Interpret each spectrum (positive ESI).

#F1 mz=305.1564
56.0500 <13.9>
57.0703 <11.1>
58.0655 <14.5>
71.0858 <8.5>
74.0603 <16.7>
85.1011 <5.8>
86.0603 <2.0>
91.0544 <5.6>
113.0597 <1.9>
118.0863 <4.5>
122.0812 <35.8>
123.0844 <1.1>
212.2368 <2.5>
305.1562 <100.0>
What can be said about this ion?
Ion formula C12H26NaO7+; adduct and structure open. Another ion of the same compound would help confirm this. tR 3.6 min.

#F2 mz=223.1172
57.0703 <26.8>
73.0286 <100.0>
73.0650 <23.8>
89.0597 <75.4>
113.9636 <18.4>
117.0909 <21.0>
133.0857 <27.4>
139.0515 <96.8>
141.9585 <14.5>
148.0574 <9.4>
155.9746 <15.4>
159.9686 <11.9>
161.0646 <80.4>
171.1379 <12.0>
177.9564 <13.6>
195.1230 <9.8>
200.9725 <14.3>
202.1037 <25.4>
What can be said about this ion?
Tentatively 2-[2-[2-(2-hydroxyethoxy)ethoxy]ethoxy]ethyl formate, O=COCCOCCOCCOCCO (C9H18O6, [M+H]+). Some main peaks are unassigned, so the spectrum may be mixed. tR 3.6 min.

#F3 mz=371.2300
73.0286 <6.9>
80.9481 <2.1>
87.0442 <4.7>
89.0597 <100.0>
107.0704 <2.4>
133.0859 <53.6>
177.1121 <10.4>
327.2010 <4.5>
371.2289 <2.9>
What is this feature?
[M+H]+ of C16H34O9; probably Octaethylene glycol, OCCOCCOCCOCCOCCOCCOCCOCCO or a near isomer. tR 3.7 min.
Peaks: m/z 73.0286 C3H5O2+ | m/z 87.0442 C4H7O2+ | m/z 89.0597 C4H9O2+ | m/z 177.1121 C8H17O4+ (loss of C8H18O5) | m/z 327.2010 C14H31O8+ (loss of C2H4O) | m/z 371.2289 C16H35O9+ (precursor)
Chance of each structure for C16H34O9 [M+H]+: Octaethylene glycol, OCCOCCOCCOCCOCCOCCOCCOCCO 46% | not listed 54%

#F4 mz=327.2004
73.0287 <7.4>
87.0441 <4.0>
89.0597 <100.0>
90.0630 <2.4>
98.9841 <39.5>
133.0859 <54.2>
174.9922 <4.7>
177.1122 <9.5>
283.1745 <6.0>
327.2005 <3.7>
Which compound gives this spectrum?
[M+H]+ of C14H30O8, probably heptaethylene glycol, OCCOCCOCCOCCOCCOCCOCCO. tR 3.7 min.
Peaks: m/z 73.0287 C3H5O2+ | m/z 87.0441 C4H7O2+ | m/z 89.0597 C4H9O2+ from *CCOCCO | m/z 177.1122 C8H17O4+ from *CCOCCOCCOCCO | m/z 283.1745 C12H27O7+ (loss of C2H4O) | m/z 327.2005 C14H31O8+ (precursor)
Chance of each structure for C14H30O8 [M+H]+: heptaethylene glycol, OCCOCCOCCOCCOCCOCCOCCO 73% | not listed 27%

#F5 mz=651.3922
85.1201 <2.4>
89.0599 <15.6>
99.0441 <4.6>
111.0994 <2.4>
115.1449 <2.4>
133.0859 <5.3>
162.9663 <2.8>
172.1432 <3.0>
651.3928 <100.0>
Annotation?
Tentatively CCCCCCCC(=O)OCCOCCOCCOCCOCCOCCOCCOCCOCCOCCOCCO (C30H60O13, [M+Na]+). Another ion of the same compound would help confirm this. tR 3.7 min.
Peaks: m/z 89.0599 C4H9O2+ | m/z 99.0441 C5H7O2+ | m/z 651.3928 C30H60NaO13+ (precursor)

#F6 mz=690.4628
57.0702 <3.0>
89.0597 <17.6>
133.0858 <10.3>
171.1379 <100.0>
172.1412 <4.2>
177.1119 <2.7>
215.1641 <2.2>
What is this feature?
[M+NH4]+ of C32H64O14, probably CCCCCCCC(=O)OCCOCCOCCOCCOCCOCCOCCOCCOCCOCCOCCOCCO. Likely class: Fatty Acyls. tR 3.7 min.
Peaks: m/z 89.0597 C4H9O2+ from *CCOCCO | m/z 171.1379 C10H19O2+ from *CCOC(=O)CCCCCCC
Chance of each structure for C32H64O14 [M+NH4]+: CCCCCCCC(=O)OCCOCCOCCOCCOCCOCCOCCOCCOCCOCCOCCOCCO 77% | not listed 23%

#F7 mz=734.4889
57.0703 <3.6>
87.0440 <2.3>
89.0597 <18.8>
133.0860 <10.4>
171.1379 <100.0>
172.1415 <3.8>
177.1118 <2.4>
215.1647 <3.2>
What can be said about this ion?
[M+NH4]+ of C34H68O15, probably CCCCCCCC(=O)OCCOCCOCCOCCOCCOCCOCCOCCOCCOCCOCCOCCOCCO. tR 3.7 min.
Peaks: m/z 89.0597 C4H9O2+ from *CCOCCO | m/z 171.1379 C10H19O2+ from *CCOC(=O)CCCCCCC
Chance of each structure for C34H68O15 [M+NH4]+: CCCCCCCC(=O)OCCOCCOCCOCCOCCOCCOCCOCCOCCOCCOCCOCCOCCO 73% | CCCCC(CC)C(=O)OCCOCCOCCOCCOCCOCCOCCOCCOCCOCCOCCOCCOCCO 4% | not listed 23%

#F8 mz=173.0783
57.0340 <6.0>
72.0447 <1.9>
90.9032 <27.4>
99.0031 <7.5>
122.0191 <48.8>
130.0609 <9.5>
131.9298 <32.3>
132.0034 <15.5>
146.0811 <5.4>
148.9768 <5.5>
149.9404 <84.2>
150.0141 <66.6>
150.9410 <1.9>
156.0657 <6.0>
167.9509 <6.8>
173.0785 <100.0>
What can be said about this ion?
Best ion formula, uncertain: C6H14NaO4+. This scan alone may not settle the call. Some main peaks are unassigned, so the spectrum may be mixed. tR 3.7 min.

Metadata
Source given for the study: environmental samples
Instrument: Q Exactive
Study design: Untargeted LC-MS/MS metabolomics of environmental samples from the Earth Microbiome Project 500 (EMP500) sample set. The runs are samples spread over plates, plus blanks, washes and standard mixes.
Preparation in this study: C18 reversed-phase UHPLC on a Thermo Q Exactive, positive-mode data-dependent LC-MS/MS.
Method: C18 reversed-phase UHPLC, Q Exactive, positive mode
Dataset: EMP 500 Metabolomics
Repository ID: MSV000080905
